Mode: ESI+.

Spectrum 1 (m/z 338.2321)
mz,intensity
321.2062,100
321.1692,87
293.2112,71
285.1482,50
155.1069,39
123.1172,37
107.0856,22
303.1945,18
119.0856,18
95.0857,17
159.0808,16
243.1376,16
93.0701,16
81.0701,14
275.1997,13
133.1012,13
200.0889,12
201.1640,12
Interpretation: Low-mass fragments fit 155.1069 C9H15O2+, 123.1172 C9H15+, 119.0856 C9H11+, 107.0856 C8H11+, 95.0857 C7H11+, 93.0701 C7H9+, 81.0701 C6H9+. tR 9.3 min.

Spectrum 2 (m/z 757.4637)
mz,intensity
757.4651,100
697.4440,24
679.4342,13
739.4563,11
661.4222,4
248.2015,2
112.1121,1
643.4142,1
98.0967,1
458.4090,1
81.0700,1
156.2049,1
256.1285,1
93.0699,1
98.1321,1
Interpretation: Low-mass fragments fit 112.1121 C7H14N+. tR 9.4 min.

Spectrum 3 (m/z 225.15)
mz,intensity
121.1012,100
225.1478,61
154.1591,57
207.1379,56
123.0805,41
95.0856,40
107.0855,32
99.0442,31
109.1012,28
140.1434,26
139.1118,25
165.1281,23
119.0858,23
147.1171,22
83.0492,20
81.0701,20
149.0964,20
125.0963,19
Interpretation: Low-mass fragments fit 165.1281 C11H17O+, 149.0964 C10H13O+, 147.1171 C11H15+, 139.1118 C9H15O+, 125.0963 C8H13O+, 123.0805 C8H11O+, 121.1012 C9H13+, 119.0858 C9H11+, 109.1012 C8H13+, 107.0855 C8H11+, 99.0442 C5H7O2+, 95.0856 C7H11+, 83.0492 C5H7O+, 81.0701 C6H9+. tR 9.4 min.

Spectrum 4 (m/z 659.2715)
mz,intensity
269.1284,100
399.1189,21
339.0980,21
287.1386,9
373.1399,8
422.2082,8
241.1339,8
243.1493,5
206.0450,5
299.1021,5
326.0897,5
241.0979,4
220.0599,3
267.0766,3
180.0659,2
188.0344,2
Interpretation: No confident match or formula. tR 9.4 min.

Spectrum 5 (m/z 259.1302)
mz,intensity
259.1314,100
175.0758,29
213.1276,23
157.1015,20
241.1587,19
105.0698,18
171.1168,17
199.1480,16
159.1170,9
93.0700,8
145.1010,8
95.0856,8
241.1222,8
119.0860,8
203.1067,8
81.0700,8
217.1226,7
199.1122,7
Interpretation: Low-mass fragments fit 159.1170 C12H15+, 119.0860 C9H11+, 105.0698 C8H9+, 95.0856 C7H11+, 93.0700 C7H9+, 81.0700 C6H9+. tR 9.5 min.

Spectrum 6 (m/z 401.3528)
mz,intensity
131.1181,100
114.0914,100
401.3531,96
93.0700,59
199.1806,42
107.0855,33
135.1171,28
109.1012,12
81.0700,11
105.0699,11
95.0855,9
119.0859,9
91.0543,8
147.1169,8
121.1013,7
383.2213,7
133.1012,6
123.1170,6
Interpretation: Low-mass fragments fit 147.1169 C11H15+, 135.1171 C10H15+, 131.1181 C6H15N2O+, 123.1170 C9H15+, 121.1013 C9H13+, 119.0859 C9H11+, 114.0914 C6H12NO+, 109.1012 C8H13+, 107.0855 C8H11+, 105.0699 C8H9+, 95.0855 C7H11+, 93.0700 C7H9+, 91.0543 C7H7+, 81.0700 C6H9+. tR 9.5 min.

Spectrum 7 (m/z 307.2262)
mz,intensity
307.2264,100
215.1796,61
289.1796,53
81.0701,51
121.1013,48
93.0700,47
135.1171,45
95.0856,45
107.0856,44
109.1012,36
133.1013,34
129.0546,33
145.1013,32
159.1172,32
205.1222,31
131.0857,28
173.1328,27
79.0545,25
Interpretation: Low-mass fragments fit 173.1328 C13H17+, 159.1172 C12H15+, 135.1171 C10H15+, 131.0857 C10H11+, 129.0546 C6H9O3+, 121.1013 C9H13+, 109.1012 C8H13+, 107.0856 C8H11+, 95.0856 C7H11+, 93.0700 C7H9+, 81.0701 C6H9+, 79.0545 C6H7+. tR 9.5 min.

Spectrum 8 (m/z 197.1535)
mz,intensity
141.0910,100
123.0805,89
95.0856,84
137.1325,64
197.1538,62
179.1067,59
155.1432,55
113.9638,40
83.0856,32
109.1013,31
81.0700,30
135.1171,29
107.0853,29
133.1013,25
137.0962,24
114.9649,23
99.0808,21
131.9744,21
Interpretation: Low-mass fragments fit 155.1432 C10H19O+, 141.0910 C8H13O2+, 137.1325 C10H17+, 137.0962 C9H13O+, 135.1171 C10H15+, 123.0805 C8H11O+, 109.1013 C8H13+, 107.0853 C8H11+, 99.0808 C6H11O+, 95.0856 C7H11+, 83.0856 C6H11+, 81.0700 C6H9+. tR 9.6 min.

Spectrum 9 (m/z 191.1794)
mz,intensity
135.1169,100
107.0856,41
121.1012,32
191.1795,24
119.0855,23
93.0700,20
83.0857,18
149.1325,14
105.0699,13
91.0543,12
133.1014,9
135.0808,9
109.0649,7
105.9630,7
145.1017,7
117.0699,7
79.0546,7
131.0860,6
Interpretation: Low-mass fragments fit 149.1325 C11H17+, 135.1169 C10H15+, 121.1012 C9H13+, 119.0855 C9H11+, 107.0856 C8H11+, 105.0699 C8H9+, 93.0700 C7H9+, 91.0543 C7H7+, 83.0857 C6H11+, 79.0546 C6H7+. tR 9.6 min.

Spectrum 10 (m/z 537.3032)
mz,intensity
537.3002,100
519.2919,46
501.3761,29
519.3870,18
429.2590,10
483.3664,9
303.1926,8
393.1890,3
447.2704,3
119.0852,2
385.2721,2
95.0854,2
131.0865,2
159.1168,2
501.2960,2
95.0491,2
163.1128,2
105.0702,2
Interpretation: Low-mass fragments fit 119.0852 C9H11+. tR 9.6 min.

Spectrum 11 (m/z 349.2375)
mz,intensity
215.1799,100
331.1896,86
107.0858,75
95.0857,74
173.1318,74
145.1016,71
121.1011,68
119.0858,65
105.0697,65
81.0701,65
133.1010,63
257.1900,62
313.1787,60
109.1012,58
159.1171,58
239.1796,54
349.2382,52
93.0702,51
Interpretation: Low-mass fragments fit 159.1171 C12H15+, 121.1011 C9H13+, 119.0858 C9H11+, 109.1012 C8H13+, 107.0858 C8H11+, 105.0697 C8H9+, 95.0857 C7H11+, 93.0702 C7H9+, 81.0701 C6H9+. tR 9.7 min.

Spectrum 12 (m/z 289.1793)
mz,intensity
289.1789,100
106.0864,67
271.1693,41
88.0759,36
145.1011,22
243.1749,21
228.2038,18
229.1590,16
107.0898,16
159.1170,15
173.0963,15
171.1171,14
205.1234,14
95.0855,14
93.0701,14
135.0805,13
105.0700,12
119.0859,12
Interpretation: Low-mass fragments fit 171.1171 C13H15+, 159.1170 C12H15+, 135.0805 C9H11O+, 119.0859 C9H11+, 105.0700 C8H9+, 95.0855 C7H11+, 93.0701 C7H9+, 88.0759 C4H10NO+. tR 9.7 min.

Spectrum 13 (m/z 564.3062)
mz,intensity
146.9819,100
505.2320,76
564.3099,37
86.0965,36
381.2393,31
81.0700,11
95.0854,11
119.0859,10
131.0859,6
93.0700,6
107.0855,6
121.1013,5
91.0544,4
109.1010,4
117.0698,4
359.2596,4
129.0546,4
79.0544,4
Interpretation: Low-mass fragments fit 131.0859 C10H11+, 121.1013 C9H13+, 119.0859 C9H11+, 107.0855 C8H11+, 95.0854 C7H11+, 93.0700 C7H9+, 86.0965 C5H12N+, 81.0700 C6H9+. tR 9.7 min.

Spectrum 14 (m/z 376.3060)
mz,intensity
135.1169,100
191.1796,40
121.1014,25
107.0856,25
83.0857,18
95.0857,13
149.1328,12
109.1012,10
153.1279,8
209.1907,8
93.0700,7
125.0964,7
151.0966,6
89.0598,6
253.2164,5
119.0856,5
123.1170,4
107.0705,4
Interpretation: Low-mass fragments fit 153.1279 C10H17O+, 151.0966 C6H15O4+, 149.1328 C11H17+, 135.1169 C10H15+, 125.0964 C8H13O+, 121.1014 C9H13+, 109.1012 C8H13+, 107.0856 C8H11+, 95.0857 C7H11+, 93.0700 C7H9+, 89.0598 C4H9O2+, 83.0857 C6H11+. tR 9.7 min.

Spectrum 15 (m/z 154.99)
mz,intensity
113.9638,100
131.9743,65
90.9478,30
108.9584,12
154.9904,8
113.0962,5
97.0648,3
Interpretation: Probably not a sample metabolite as such: iron adduct ion, FeC4H7N2O+. tR 9.7 min.

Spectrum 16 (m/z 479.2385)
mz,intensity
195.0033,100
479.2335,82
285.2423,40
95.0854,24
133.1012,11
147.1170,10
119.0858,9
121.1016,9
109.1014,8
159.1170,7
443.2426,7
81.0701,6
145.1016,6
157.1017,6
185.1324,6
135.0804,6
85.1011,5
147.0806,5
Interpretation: Low-mass fragments fit 159.1170 C12H15+, 147.1170 C11H15+, 135.0804 C9H11O+, 121.1016 C9H13+, 119.0858 C9H11+, 109.1014 C8H13+, 95.0854 C7H11+, 85.1011 C6H13+, 81.0701 C6H9+. tR 9.7 min.

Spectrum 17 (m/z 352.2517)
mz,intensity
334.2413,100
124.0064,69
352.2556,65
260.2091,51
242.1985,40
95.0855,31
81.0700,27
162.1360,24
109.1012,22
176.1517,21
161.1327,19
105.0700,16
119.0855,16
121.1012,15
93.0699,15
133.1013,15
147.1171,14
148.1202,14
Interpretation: Low-mass fragments fit 161.1327 C12H17+, 147.1171 C11H15+, 121.1012 C9H13+, 119.0855 C9H11+, 109.1012 C8H13+, 105.0700 C8H9+, 95.0855 C7H11+, 93.0699 C7H9+, 81.0700 C6H9+. tR 9.8 min.

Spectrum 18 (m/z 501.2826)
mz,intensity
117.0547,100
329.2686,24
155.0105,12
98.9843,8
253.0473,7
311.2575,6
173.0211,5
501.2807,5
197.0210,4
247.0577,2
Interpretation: Low-mass fragments fit 117.0547 C5H9O3+. tR 9.8 min.

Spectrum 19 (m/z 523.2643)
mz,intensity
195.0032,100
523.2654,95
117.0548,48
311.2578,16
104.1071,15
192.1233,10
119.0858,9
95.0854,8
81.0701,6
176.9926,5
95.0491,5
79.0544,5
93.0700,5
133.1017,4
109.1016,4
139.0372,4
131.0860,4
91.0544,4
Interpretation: Low-mass fragments fit 119.0858 C9H11+, 117.0548 C5H9O3+, 104.1071 C5H14NO+, 95.0854 C7H11+, 95.0491 C6H7O+, 81.0701 C6H9+. tR 9.8 min.

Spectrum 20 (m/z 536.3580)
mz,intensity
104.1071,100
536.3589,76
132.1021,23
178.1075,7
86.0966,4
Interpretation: Low-mass fragments fit 132.1021 C6H14NO2+, 104.1071 C5H14NO+. tR 9.8 min.

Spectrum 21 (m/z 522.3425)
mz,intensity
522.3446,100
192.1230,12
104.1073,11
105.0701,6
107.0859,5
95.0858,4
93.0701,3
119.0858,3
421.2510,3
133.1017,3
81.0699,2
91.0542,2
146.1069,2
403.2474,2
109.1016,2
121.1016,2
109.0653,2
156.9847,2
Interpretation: Low-mass fragments fit 121.1016 C9H13+, 119.0858 C9H11+, 109.1016 C8H13+, 109.0653 C7H9O+, 107.0859 C8H11+, 105.0701 C8H9+, 104.1073 C5H14NO+, 95.0858 C7H11+, 93.0701 C7H9+, 91.0542 C7H7+, 81.0699 C6H9+. tR 9.8 min.

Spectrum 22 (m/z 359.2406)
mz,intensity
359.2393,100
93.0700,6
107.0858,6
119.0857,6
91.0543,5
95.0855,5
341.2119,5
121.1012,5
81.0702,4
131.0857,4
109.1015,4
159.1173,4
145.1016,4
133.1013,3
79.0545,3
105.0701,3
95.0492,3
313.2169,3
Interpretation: Low-mass fragments fit 159.1173 C12H15+, 131.0857 C10H11+, 121.1012 C9H13+, 119.0857 C9H11+, 109.1015 C8H13+, 107.0858 C8H11+, 105.0701 C8H9+, 95.0855 C7H11+, 95.0492 C6H7O+, 93.0700 C7H9+, 91.0543 C7H7+, 81.0702 C6H9+, 79.0545 C6H7+. tR 9.9 min.

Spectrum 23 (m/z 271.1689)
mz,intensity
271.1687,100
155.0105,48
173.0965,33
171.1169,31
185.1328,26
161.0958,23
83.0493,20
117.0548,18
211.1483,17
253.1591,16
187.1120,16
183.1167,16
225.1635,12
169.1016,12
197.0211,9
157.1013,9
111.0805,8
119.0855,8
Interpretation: Low-mass fragments fit 171.1169 C13H15+, 169.1016 C13H13+, 119.0855 C9H11+, 111.0805 C7H11O+, 83.0493 C5H7O+. tR 9.9 min.

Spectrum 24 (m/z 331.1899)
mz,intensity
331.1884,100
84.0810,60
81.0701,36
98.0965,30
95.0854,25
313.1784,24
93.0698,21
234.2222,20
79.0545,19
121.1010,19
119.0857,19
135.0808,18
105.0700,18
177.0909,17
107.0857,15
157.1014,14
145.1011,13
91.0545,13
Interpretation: Low-mass fragments fit 135.0808 C9H11O+, 121.1010 C9H13+, 119.0857 C9H11+, 107.0857 C8H11+, 105.0700 C8H9+, 98.0965 C6H12N+, 95.0854 C7H11+, 93.0698 C7H9+, 91.0545 C7H7+, 84.0810 C5H10N+, 81.0701 C6H9+, 79.0545 C6H7+. tR 9.9 min.

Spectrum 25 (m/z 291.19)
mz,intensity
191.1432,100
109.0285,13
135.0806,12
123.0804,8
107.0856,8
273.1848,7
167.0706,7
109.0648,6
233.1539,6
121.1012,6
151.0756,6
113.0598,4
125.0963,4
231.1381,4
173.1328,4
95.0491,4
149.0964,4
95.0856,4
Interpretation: Low-mass fragments fit 121.1012 C9H13+, 107.0856 C8H11+. tR 9.9 min.

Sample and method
Source given for the study: environmental samples
Instrument: Q Exactive
Latitude and longitude as deposited: 34.85 N, 121.52 W
Method: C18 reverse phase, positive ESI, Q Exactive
Material: seawater dissolved organic matter
Extract: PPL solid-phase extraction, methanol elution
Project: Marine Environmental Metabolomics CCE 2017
